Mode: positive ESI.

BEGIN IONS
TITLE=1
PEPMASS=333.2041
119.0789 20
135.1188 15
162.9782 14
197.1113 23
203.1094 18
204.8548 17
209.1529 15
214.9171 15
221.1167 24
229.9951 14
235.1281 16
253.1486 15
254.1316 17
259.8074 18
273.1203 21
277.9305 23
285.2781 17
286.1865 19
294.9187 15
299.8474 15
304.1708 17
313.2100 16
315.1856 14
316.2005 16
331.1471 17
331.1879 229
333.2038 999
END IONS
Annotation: The ion is C18H30NaO4+. This scan alone may not settle the call. Retention time: 4.8 min.

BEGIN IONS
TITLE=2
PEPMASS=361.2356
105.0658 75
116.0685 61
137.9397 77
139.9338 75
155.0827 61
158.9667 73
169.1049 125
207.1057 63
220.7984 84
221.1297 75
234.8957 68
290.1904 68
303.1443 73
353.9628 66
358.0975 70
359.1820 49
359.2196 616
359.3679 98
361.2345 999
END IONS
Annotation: Best ion formula, uncertain: C22H33O4+. This scan alone may not settle the call. Retention time: 5.5 min.

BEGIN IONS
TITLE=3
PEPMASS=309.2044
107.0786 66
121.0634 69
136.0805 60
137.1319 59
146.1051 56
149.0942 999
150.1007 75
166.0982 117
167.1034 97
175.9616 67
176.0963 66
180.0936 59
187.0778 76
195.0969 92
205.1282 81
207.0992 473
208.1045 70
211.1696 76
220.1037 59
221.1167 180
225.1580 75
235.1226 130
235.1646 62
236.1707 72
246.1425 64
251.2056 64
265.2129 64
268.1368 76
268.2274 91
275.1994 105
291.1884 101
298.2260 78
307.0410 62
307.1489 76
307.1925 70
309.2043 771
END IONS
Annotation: Ion C16H30NaO4+, likely [M+Na]+ of C16H30O4; structure open. This scan alone may not settle the call. (p = 0.78). Retention time: 5.2 min.
Peak assignments: 137.1319 C10H17+ (loss of C6H13NaO4); 167.1034 C8H16NaO2+ (loss of C8H14O2); 195.0969 C9H16NaO3+ (loss of C7H14O); 207.0992 C10H16NaO3+ (loss of C6H14O); 211.1696 C13H23O2+ (loss of C3H7NaO2); 221.1167 C11H18NaO3+ (loss of C5H12O); 235.1646 C13H24NaO2+ (loss of C3H6O2); 265.2129 C15H30NaO2+ (loss of CO2); 309.2043 C16H30NaO4+ (precursor)

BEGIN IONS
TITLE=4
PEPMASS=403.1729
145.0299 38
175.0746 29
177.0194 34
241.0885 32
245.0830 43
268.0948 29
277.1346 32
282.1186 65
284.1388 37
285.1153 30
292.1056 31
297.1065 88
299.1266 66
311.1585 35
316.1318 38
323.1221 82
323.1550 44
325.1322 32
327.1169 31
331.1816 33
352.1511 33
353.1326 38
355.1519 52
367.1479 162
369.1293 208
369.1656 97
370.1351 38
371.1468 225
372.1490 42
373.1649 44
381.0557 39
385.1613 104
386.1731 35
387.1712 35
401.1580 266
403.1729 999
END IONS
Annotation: Best ion formula, uncertain: C20H28NaO7+. (p = 0.54). Retention time: 3.0 min.
Peak assignments: 145.0299 C9H5O2+; 177.0194 C9H5O4+; 245.0830 C14H13O4+ (loss of C6H15NaO3); 285.1153 C17H17O4+ (loss of C3H11NaO3); 297.1065 C16H18NaO4+ (loss of C4H10O3); 311.1585 C18H24NaO3+ (loss of C2H4O4); 327.1169 C17H20NaO5+ (loss of C3H8O2); 355.1519 C19H24NaO5+ (loss of CH4O2); 371.1468 C19H24NaO6+ (loss of CH4O); 373.1649 C19H26NaO6+ (loss of CH2O); 385.1613 C20H26NaO6+ (loss of H2O); 403.1729 C20H28NaO7+ (precursor)

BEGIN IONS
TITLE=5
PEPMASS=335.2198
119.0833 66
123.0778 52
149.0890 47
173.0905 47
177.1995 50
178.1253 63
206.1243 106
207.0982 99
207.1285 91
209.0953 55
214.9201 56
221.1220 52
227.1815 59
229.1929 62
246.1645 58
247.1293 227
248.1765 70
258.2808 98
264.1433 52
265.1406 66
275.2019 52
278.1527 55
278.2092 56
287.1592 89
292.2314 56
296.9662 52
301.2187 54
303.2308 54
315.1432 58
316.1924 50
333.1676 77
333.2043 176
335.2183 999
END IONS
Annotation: Best ion formula, uncertain: C20H31O4+. This scan alone may not settle the call. Retention time: 5.4 min.

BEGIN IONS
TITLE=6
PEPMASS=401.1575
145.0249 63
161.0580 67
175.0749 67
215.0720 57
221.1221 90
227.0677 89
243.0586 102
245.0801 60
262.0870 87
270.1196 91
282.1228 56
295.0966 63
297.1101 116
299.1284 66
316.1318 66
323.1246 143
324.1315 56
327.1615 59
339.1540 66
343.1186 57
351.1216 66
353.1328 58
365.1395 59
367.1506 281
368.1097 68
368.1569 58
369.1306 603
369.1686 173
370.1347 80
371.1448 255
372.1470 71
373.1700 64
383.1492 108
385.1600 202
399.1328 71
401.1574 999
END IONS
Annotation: Best ion formula, uncertain: C20H26NaO7+. (p = 0.57). Retention time: 2.9 min.
Peak assignments: 145.0249 C7H6NaO2+; 215.0720 C13H11O3+ (loss of C7H15NaO4); 327.1615 C20H23O4+ (loss of H3NaO3); 339.1540 C19H24NaO4+ (loss of CH2O3); 353.1328 C19H22NaO5+ (loss of CH4O2); 369.1306 C19H22NaO6+ (loss of CH4O); 371.1448 C19H24NaO6+ (loss of CH2O); 383.1492 C20H24NaO6+ (loss of H2O); 401.1574 C20H26NaO7+ (precursor)

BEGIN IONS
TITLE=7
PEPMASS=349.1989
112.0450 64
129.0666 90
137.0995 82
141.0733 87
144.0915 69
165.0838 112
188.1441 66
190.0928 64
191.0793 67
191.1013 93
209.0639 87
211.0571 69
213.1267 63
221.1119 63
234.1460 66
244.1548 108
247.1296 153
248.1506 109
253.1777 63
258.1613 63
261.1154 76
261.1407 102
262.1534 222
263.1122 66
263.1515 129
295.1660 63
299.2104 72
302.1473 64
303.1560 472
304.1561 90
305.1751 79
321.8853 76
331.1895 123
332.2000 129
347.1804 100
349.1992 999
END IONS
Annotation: Best ion formula, uncertain: C18H30NaO5+. Another ion of the same compound would help confirm this. Retention time: 4.1 min.

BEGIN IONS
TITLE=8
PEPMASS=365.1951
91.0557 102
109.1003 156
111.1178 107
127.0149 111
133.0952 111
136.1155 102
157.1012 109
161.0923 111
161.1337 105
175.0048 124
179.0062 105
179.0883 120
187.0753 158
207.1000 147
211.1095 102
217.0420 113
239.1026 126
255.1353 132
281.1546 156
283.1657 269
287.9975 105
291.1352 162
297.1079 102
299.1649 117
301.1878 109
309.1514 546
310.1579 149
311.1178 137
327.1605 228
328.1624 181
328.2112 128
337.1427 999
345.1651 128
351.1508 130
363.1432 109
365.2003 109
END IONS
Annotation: Best ion formula, uncertain: C18H30NaO6+. This scan alone may not settle the call. Much of the strong signal is not assigned to this ion. Retention time: 3.3 min.

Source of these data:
Species: Cyanobacteria
Mass spectrometer: maXis
Preparation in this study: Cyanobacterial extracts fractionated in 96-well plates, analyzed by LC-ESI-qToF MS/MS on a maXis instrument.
Method: LC-ESI-qToF MS/MS, maXis
Title: Cyanobacteria
Repository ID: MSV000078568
